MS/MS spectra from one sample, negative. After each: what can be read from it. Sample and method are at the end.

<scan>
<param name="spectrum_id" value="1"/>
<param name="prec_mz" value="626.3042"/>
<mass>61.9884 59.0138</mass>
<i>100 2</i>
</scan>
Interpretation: Tentative formulas, best first: C27H48NO15- (100% of fragment height). Collision energy 27.5.

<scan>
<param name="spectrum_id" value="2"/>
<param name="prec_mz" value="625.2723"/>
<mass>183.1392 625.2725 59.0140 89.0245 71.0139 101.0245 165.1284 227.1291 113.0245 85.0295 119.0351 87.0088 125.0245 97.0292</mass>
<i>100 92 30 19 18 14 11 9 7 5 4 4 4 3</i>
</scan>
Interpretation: Ion formula probably C27H45O16-. Collision energy 27.5.
Peak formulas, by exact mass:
59.0140: C2H3O2-
71.0139: C3H3O2-
85.0295: C4H5O2-
89.0245: C3H5O3-
101.0245: C4H5O3-
113.0245: C5H5O3-
119.0351: C4H7O4-
165.1284: C11H17O-
183.1392: C11H19O2-
227.1291: C12H19O4-
625.2725: precursor

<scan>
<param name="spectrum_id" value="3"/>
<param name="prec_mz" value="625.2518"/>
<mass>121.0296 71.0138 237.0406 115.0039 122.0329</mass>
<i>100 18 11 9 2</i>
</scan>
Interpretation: Tentative formulas, best first: C31H37N4O10- (100% of fragment height). Low-mass fragments fit 115.0039 C4H3O4-, 71.0138 C3H3O2-. Collision energy 27.5.

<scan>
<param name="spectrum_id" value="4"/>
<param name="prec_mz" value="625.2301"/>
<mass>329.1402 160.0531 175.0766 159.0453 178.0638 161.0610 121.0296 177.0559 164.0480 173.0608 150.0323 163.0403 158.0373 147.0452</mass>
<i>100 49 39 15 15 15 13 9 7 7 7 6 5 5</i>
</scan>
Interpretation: Tentative formulas, best first: C33H37O12- (97% of fragment height). Collision energy 27.5.

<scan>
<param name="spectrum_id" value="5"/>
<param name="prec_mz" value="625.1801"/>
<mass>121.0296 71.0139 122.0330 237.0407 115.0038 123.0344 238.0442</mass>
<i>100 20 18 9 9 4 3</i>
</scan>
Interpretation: Low-mass fragments fit 115.0038 C4H3O4-, 71.0139 C3H3O2-. Collision energy 27.5.

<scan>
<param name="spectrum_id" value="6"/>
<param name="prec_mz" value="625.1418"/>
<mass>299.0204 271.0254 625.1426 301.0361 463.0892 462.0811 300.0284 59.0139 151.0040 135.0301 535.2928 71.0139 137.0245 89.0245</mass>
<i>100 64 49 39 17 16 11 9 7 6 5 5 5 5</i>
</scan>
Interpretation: Tentatively q-Gal-glu, O=c1c(OC2OC(CO)C(O)C(O)C2O)c(-c2ccc(O)c(O)c2)oc2cc(OC3OC(CO)C(O)C(O)C3O)cc(O)c12 or a related isomer (C27H30O17, [M-H]-). Confidence 0.63. Collision energy 27.5.
Structure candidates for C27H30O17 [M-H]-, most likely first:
q-Gal-glu, O=c1c(OC2OC(CO)C(O)C(O)C2O)c(-c2ccc(O)c(O)c2)oc2cc(OC3OC(CO)C(O)C(O)C3O)cc(O)c12, p=0.63
COC1OC(Oc2cc(O)c3c(=O)c(OC4OC(CO)C(O)C(O)C4O)c(-c4ccc(O)c(O)c4)oc3c2)C(O)C(O)C1O, p=0.04
not listed, p=0.33
Peak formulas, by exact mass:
59.0139: C2H3O2-
71.0139: C3H3O2-
89.0245: C3H5O3-
135.0301: C4H7O5-
137.0245: C7H5O3-
300.0284: C15H8O7-•
301.0361: C15H9O7-
462.0811: C21H18O12-•
463.0892: C21H19O12-
625.1426: precursor

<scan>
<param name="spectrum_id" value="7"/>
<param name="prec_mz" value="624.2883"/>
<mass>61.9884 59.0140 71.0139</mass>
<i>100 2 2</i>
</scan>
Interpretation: Tentative formulas, best first: C27H46NO15- (93% of fragment height). Collision energy 27.5.

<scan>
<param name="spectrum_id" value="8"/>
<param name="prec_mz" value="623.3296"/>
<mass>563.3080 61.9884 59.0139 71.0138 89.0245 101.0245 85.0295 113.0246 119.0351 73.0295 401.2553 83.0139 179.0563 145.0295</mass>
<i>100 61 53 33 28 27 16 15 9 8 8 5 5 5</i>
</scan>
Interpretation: Tentative formulas, best first: C30H47N4O10- (100% of fragment height). Precursor loses C2H4O2 to 563.3080. Low-mass fragments fit 119.0351 C4H7O4-, 113.0246 C5H5O3-, 101.0245 C4H5O3-, 89.0245 C3H5O3-, 85.0295 C4H5O2-, 83.0139 C4H3O2-, 73.0295 C3H5O2-, 71.0138 C3H3O2-, 59.0139 C2H3O2-. Collision energy 27.5.

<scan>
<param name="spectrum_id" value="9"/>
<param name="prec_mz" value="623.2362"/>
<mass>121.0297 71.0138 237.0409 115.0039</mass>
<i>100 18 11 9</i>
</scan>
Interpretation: Tentative formulas, best first: C31H35N4O10- (100% of fragment height). Low-mass fragments fit 115.0039 C4H3O4-, 71.0138 C3H3O2-. Collision energy 27.5.

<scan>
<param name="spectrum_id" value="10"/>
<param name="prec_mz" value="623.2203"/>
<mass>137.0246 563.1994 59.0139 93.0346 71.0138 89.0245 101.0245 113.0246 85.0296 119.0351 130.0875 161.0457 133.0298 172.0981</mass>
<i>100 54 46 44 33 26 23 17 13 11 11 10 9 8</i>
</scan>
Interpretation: Ion formula probably C26H39O17-. Confidence 0.59. Collision energy 27.5.
Peak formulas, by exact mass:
59.0139: C2H3O2-
71.0138: C3H3O2-
85.0296: C4H5O2-
89.0245: C3H5O3-
93.0346: C6H5O-
101.0245: C4H5O3-
113.0246: C5H5O3-
119.0351: C4H7O4-
133.0298: C8H5O2-
137.0246: C7H5O3-
161.0457: C6H9O5-
563.1994: C24H35O15-

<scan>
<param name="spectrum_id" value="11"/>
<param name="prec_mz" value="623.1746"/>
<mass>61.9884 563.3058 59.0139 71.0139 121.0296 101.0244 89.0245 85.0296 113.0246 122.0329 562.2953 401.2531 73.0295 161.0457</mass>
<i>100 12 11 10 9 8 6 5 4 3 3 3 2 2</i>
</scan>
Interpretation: Tentative formulas, best first: C24H35N2O15S- (86% of fragment height). Low-mass fragments fit 101.0244 C4H5O3-, 89.0245 C3H5O3-, 71.0139 C3H3O2-, 59.0139 C2H3O2-. Collision energy 27.5.

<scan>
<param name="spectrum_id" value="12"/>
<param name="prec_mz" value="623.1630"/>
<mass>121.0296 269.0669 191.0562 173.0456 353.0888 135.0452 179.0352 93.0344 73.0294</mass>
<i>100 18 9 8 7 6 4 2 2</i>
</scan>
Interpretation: Tentative formulas, best first: C28H31O16- (97% of fragment height). The first would be C28H32O16 as [M-H]-. Assuming C28H31O16-: fragments: 353.0888 C16H17O9-, 269.0669 C12H13O7-, 191.0562 C7H11O6-, 179.0352 C9H7O4-, 173.0456 C7H9O5-, 135.0452 C8H7O2-, 121.0296 C7H5O2-. Collision energy 27.5.

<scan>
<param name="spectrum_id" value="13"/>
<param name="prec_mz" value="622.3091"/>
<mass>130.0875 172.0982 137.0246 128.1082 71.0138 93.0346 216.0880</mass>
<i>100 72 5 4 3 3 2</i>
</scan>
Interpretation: Tentative formulas, best first: C28H48NO14- (97% of fragment height). Low-mass fragments fit 172.0982 C8H14NO3-, 130.0875 C6H12NO2-. Collision energy 27.5.

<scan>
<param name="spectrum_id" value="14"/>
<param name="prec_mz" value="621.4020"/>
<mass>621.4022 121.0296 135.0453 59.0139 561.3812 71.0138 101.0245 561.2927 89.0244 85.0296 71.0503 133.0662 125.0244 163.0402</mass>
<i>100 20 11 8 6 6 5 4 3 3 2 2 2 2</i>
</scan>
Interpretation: Tentative formulas, best first: C35H57O9- (91% of fragment height). Precursor loses C2H4O2 to 561.3812. Low-mass fragments fit 125.0244 C6H5O3-, 101.0245 C4H5O3-, 89.0244 C3H5O3-, 85.0296 C4H5O2-, 71.0503 C4H7O-, 71.0138 C3H3O2-, 59.0139 C2H3O2-. Collision energy 27.5.

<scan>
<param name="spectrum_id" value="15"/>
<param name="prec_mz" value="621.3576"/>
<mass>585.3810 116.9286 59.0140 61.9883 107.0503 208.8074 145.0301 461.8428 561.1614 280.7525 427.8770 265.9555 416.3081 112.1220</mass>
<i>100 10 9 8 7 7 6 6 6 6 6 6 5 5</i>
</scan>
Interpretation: Precursor loses HCl to 585.3810. Low-mass fragments fit 107.0503 C7H7O-, 59.0140 C2H3O2-. Collision energy 27.5.

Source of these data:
Organism listed for the study: Prunus persica
Acquired on: Q Exactive
Project: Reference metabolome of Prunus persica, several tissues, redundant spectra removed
